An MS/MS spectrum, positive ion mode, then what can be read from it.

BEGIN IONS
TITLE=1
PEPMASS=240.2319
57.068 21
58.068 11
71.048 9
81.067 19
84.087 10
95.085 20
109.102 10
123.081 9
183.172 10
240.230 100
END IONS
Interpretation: Best ion formula, uncertain: C15H30NO+. This scan alone may not settle the call. RT = 24.7 min

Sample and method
Mass spectrometer: 6530A Q-TOF LC/MS
Run type: pooled QC
Study: Vibrio cholerae in planktonic and biofilm growth modes exposed to Ag nanoparticles
